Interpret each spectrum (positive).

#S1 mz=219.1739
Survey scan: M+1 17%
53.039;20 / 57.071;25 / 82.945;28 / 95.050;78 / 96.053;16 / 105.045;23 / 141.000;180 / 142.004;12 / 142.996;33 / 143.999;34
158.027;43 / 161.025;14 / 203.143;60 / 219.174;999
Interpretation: Tentative composition C15H23O+. RT = 1461 s Energy setting: 30.

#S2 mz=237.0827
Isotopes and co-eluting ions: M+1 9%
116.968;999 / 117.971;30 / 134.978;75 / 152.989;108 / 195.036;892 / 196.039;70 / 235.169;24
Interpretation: Reads as calcium adduct ion (CaC8H21O3S+). RT = 1424 s Energy setting: 30.

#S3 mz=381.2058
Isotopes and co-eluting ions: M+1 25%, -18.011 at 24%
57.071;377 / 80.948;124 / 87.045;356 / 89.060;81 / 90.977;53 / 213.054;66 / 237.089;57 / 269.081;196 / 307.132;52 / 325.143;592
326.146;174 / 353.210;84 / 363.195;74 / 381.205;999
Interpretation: Likely formula C24H28O4 ([M+H]+, ion C24H29O4+). RT = 1459 s Energy setting: 30.
Peak assignments: m/z 381.205 C24H29O4+ (precursor); m/z 325.143 C20H21O4+ loss of C4H8; m/z 269.081 C16H13O4+; m/z 213.054 C13H9O3+; m/z 87.045 C4H7O2+; m/z 57.071 C4H9+

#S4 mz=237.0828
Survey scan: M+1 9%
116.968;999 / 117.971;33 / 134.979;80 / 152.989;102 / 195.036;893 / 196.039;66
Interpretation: Reads as calcium adduct ion (CaC8H21O3S+). RT = 1497 s Energy setting: 30.

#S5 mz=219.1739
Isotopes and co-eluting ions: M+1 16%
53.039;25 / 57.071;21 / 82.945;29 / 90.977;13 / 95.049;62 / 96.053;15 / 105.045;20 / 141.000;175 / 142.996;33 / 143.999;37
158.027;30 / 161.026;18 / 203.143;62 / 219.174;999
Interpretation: Tentative composition C15H23O+. RT = 1492 s Energy setting: 30.

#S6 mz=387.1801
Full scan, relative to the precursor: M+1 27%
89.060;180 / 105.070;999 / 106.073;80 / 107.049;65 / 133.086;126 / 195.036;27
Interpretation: Likely formula C22H26O6 ([M+H]+, ion C22H27O6+). RT = 1488 s Energy setting: 30.
Peak assignments: m/z 107.049 C7H7O+; m/z 105.070 C8H9+
Possible structures for C22H26O6 [M+H]+ (probability): Cc1ccc(C2OC3COC(c4ccc(C)cc4)OC3C(C(O)CO)O2)cc1 (45%); CC1(c2ccccc2)OC2COC(C)(c3ccccc3)OC2C(C(O)CO)O1 (6%); Cc1ccc(COC2OC3COC(c4ccc(C)cc4)OC3C(O)C2O)cc1 (6%); Cc1ccc(C2OCC(C3OC(c4ccc(C)cc4)OC3C(O)CO)O2)cc1 (5%); Tofogliflozin, CCc1ccc(Cc2ccc3c(c2)C2(OC3)OC(CO)C(O)C(O)C2O)cc1 (4%); something else (34%)

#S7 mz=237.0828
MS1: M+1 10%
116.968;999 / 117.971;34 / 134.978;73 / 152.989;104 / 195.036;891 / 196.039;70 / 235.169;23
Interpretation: Reads as calcium adduct ion (CaC8H21O3S+). RT = 1455 s Energy setting: 30.

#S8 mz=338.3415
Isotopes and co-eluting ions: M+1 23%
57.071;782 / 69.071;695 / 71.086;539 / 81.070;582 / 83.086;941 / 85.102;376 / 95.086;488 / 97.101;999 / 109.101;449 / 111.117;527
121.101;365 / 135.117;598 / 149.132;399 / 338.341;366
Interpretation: Likely formula C22H43NO ([M+H]+, ion C22H44NO+). Class: Fatty Acyls. RT = 1426 s Energy setting: 30.
Peak assignments: m/z 338.341 C22H44NO+ (precursor); m/z 149.132 C11H17+; m/z 135.117 C10H15+; m/z 121.101 C9H13+; m/z 111.117 C8H15+; m/z 109.101 C8H13+; m/z 97.101 C7H13+; m/z 95.086 C7H11+; m/z 85.102 C6H13+; m/z 83.086 C6H11+; m/z 81.070 C6H9+; m/z 71.086 C5H11+; m/z 69.071 C5H9+; m/z 57.071 C4H9+

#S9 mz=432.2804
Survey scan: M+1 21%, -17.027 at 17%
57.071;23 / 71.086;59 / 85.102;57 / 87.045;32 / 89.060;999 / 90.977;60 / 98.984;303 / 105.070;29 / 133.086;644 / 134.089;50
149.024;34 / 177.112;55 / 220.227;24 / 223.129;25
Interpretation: [M+NH4]+ of C18H38O10, probably Nonaethylene glycol, OCCOCCOCCOCCOCCOCCOCCOCCOCCO. Class: Organooxygen compounds. RT = 1471 s Energy setting: 30.
Peak assignments: m/z 177.112 C8H17O4+; m/z 133.086 C6H13O3+; m/z 89.060 C4H9O2+; m/z 85.102 C6H13+; m/z 71.086 C5H11+
Possible structures for C18H38O10 [M+NH4]+ (probability): Nonaethylene glycol, OCCOCCOCCOCCOCCOCCOCCOCCOCCO (85%); something else (15%)

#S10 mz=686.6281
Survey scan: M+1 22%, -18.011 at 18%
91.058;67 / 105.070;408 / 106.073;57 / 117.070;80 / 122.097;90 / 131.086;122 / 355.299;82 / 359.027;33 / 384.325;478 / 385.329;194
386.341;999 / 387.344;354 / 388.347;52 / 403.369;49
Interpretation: Formula candidates: C41H84NO6+, score 0.70. The first would be C41H80O6 as [M+NH4]+. If C41H84NO6+: main product ions: 131.086 C10H11+, 117.070 C9H9+, 105.070 C8H9+. RT = 1514 s Energy setting: 30.

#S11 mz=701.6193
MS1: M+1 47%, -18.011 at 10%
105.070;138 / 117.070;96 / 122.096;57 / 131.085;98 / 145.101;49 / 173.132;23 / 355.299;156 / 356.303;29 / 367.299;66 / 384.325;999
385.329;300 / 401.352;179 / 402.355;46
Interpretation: Tentatively CCCCCCC(O)CCCCCCCCCCC(=O)NCc1cccc(CNC(=O)CCCCCCCCCCC(O)CCCCCC)c1 or a related isomer (C44H80N2O4, [M+H]+). Class: Fatty Acyls. RT = 1448 s Energy setting: 30.
Peak assignments: m/z 367.299 C26H39O+; m/z 145.101 C11H13+; m/z 131.085 C10H11+; m/z 122.096 C8H12N+; m/z 117.070 C9H9+; m/z 105.070 C8H9+
Possible structures for C44H80N2O4 [M+H]+ (probability): CCCCCCC(O)CCCCCCCCCCC(=O)NCc1cccc(CNC(=O)CCCCCCCCCCC(O)CCCCCC)c1 (52%); something else (48%)

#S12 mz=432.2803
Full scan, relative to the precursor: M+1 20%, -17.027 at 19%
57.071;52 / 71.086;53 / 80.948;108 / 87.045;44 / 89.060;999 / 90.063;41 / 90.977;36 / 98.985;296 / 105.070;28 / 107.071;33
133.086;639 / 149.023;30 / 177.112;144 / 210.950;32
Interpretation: [M+NH4]+ of C18H38O10, probably Nonaethylene glycol, OCCOCCOCCOCCOCCOCCOCCOCCOCCO. RT = 1492 s Energy setting: 30.
Peak assignments: m/z 177.112 C8H17O4+; m/z 133.086 C6H13O3+; m/z 89.060 C4H9O2+; m/z 87.045 C4H7O2+; m/z 71.086 C5H11+; m/z 57.071 C4H9+
Possible structures for C18H38O10 [M+NH4]+ (probability): Nonaethylene glycol, OCCOCCOCCOCCOCCOCCOCCOCCOCCO (84%); something else (16%)

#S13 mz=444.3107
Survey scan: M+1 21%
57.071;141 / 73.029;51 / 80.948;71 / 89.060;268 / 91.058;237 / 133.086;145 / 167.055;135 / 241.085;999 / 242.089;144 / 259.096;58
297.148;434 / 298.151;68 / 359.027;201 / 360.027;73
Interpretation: Likely formula C27H38O4 ([M+NH4]+, ion C27H42NO4+). Class: Benzene and substituted derivatives. RT = 1469 s Energy setting: 30.
Peak assignments: m/z 259.096 C15H15O4+; m/z 241.085 C15H13O3+; m/z 73.029 C3H5O2+; m/z 57.071 C4H9+

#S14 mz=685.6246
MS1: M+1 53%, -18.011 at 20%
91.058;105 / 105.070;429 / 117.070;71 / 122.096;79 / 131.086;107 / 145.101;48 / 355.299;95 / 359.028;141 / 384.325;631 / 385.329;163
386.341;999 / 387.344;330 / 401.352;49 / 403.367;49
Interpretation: Fragments with one fitting formula: 131.086 C10H11+, 122.096 C8H12N+, 117.070 C9H9+, 105.070 C8H9+. RT = 1470 s Energy setting: 30.

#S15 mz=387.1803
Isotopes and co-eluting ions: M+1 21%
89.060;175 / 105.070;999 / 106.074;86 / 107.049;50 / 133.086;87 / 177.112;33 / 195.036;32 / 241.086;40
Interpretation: Likely formula C22H26O6 ([M+H]+, ion C22H27O6+). RT = 1415 s Energy setting: 30.
Peak assignments: m/z 241.086 C15H13O3+; m/z 107.049 C7H7O+; m/z 105.070 C8H9+
Possible structures for C22H26O6 [M+H]+ (probability): Cc1ccc(C2OC3COC(c4ccc(C)cc4)OC3C(C(O)CO)O2)cc1 (45%); CC1(c2ccccc2)OC2COC(C)(c3ccccc3)OC2C(C(O)CO)O1 (6%); Cc1ccc(COC2OC3COC(c4ccc(C)cc4)OC3C(O)C2O)cc1 (6%); Cc1ccc(C2OCC(C3OC(c4ccc(C)cc4)OC3C(O)CO)O2)cc1 (5%); Tofogliflozin, CCc1ccc(Cc2ccc3c(c2)C2(OC3)OC(CO)C(O)C(O)C2O)cc1 (4%); something else (34%)

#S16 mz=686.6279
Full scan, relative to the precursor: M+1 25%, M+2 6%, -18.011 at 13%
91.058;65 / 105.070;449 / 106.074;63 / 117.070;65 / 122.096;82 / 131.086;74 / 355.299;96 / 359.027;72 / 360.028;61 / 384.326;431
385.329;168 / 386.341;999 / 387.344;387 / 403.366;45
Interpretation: Formula candidates: C41H84NO6+, score 0.52. The first would be C41H80O6 as [M+NH4]+. If C41H84NO6+: peaks explained: 131.086 C10H11+, 117.070 C9H9+, 105.070 C8H9+. RT = 1465 s Energy setting: 30.

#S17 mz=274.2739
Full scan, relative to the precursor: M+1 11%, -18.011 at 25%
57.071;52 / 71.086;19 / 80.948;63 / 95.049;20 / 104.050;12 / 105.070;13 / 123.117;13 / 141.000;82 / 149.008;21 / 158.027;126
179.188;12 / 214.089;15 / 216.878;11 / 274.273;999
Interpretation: Tentative composition C16H36NO2+. This spectrum alone may not be enough to confirm it. RT = 1462 s Energy setting: 30.

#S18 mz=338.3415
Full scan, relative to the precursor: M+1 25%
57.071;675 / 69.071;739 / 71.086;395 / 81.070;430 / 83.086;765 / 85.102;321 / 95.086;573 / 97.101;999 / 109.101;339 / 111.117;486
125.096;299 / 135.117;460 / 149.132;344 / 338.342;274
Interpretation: Likely formula C22H43NO ([M+H]+, ion C22H44NO+). Class: Fatty Acyls. RT = 1447 s Energy setting: 30.
Peak assignments: m/z 338.342 C22H44NO+ (precursor); m/z 149.132 C11H17+; m/z 135.117 C10H15+; m/z 125.096 C8H13O+; m/z 111.117 C8H15+; m/z 109.101 C8H13+; m/z 97.101 C7H13+; m/z 95.086 C7H11+; m/z 85.102 C6H13+; m/z 83.086 C6H11+; m/z 81.070 C6H9+; m/z 71.086 C5H11+; m/z 69.071 C5H9+; m/z 57.071 C4H9+

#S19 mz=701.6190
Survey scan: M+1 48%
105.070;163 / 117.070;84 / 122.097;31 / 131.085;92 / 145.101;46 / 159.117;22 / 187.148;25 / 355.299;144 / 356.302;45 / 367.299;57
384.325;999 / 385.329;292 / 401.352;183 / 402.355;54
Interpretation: Formula candidates: C44H81N2O4+, score 0.72. If C44H81N2O4+: assigned ions: 367.299 C26H39O+, 355.299 C25H39O+, 145.101 C11H13+, 131.085 C10H11+, 117.070 C9H9+, 105.070 C8H9+. RT = 1427 s Energy setting: 30.

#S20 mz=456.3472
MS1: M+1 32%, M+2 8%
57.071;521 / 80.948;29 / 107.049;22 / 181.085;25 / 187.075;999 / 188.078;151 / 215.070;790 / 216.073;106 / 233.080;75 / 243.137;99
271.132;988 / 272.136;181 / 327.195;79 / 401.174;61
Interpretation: Tentative composition C29H46NO3+. RT = 1477 s Energy setting: 30.
Peak assignments: m/z 327.195 C21H27O3+; m/z 243.137 C16H19O2+; m/z 215.070 C13H11O3+; m/z 187.075 C12H11O2+; m/z 57.071 C4H9+

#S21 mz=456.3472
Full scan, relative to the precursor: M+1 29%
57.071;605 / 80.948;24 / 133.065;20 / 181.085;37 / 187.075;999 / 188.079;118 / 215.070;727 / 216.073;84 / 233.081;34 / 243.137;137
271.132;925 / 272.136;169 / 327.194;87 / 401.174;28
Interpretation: Tentative composition C29H46NO3+. RT = 1436 s Energy setting: 30.
Peak assignments: m/z 215.070 C13H11O3+; m/z 187.075 C12H11O2+; m/z 57.071 C4H9+

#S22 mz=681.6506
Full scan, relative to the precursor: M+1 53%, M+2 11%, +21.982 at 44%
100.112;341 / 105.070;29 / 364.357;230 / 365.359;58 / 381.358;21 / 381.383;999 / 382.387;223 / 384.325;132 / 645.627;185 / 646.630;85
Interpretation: Ion formula C42H85N2O4+; adduct and structure open. RT = 1473 s Energy setting: 30.

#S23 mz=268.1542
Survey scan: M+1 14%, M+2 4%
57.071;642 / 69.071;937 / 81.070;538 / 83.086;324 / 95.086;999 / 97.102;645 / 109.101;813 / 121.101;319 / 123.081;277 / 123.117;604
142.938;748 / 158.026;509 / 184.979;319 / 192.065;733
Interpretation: Likely formula C14H18O4 ([M+NH4]+, ion C14H22NO4+). RT = 1444 s Energy setting: 30.
Peak assignments: m/z 123.081 C8H11O+; m/z 121.101 C9H13+; m/z 109.101 C8H13+; m/z 97.102 C7H13+; m/z 95.086 C7H11+; m/z 83.086 C6H11+; m/z 81.070 C6H9+; m/z 69.071 C5H9+; m/z 57.071 C4H9+

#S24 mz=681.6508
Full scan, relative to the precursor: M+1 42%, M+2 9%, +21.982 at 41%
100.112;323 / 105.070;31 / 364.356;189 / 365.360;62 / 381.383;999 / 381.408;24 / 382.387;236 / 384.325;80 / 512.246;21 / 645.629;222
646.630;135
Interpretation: Ion formula C42H85N2O4+; adduct and structure open. RT = 1494 s Energy setting: 30.

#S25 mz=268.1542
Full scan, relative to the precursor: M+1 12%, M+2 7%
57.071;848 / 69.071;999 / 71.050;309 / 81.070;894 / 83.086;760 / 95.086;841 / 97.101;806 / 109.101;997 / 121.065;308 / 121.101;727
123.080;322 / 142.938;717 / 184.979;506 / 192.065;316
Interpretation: Likely formula C14H18O4 ([M+NH4]+, ion C14H22NO4+). RT = 1486 s Energy setting: 30.
Peak assignments: m/z 123.080 C8H11O+; m/z 121.101 C9H13+; m/z 121.065 C8H9O+; m/z 109.101 C8H13+; m/z 97.101 C7H13+; m/z 95.086 C7H11+; m/z 83.086 C6H11+; m/z 81.070 C6H9+; m/z 71.050 C4H7O+; m/z 69.071 C5H9+; m/z 57.071 C4H9+

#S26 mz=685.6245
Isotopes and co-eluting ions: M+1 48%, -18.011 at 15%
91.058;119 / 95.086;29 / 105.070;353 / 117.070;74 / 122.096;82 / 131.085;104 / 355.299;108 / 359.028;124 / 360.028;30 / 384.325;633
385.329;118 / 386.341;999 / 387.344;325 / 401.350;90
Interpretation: Fragments with one fitting formula: 131.085 C10H11+, 122.096 C8H12N+, 117.070 C9H9+, 105.070 C8H9+. RT = 1500 s Energy setting: 30.

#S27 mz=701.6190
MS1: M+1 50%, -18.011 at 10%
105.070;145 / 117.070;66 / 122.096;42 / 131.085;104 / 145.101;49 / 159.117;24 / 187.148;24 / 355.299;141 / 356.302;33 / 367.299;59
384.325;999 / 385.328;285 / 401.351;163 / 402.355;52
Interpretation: Tentatively CCCCCCC(O)CCCCCCCCCCC(=O)NCc1cccc(CNC(=O)CCCCCCCCCCC(O)CCCCCC)c1 or a related isomer (C44H80N2O4, [M+H]+). Class: Fatty Acyls. RT = 1509 s Energy setting: 30.
Peak assignments: m/z 145.101 C11H13+; m/z 131.085 C10H11+; m/z 122.096 C8H12N+; m/z 117.070 C9H9+; m/z 105.070 C8H9+
Possible structures for C44H80N2O4 [M+H]+ (probability): CCCCCCC(O)CCCCCCCCCCC(=O)NCc1cccc(CNC(=O)CCCCCCCCCCC(O)CCCCCC)c1 (52%); something else (48%)

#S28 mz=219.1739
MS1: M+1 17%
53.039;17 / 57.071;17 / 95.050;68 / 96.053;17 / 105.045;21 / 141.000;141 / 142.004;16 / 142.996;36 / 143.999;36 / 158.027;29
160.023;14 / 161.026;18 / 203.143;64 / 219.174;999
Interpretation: Tentative composition C15H23O+. RT = 1430 s Energy setting: 30.

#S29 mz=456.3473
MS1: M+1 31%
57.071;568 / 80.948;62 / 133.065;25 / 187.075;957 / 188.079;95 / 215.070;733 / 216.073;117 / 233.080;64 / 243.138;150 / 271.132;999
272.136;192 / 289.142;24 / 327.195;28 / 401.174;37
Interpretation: Tentative composition C29H46NO3+. RT = 1497 s Energy setting: 30.
Peak assignments: m/z 243.138 C16H19O2+; m/z 215.070 C13H11O3+; m/z 187.075 C12H11O2+; m/z 57.071 C4H9+

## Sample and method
Organism or sample type: Cricetulus griseus
Instrument: Thermo Q Exactive Orbitrap
Sample: material: Golgi membrane from CHO cells; extract: acidified chloroform/methanol (1:2); Golgi membrane sample; chromatography: Reversed phase; ACQUITY BEH C8 column (2.1 × 100 mm, 1.7 µm)
Project: Analysis of short chain phosphatidylcholine (PC) on the Golgi membrane
Repository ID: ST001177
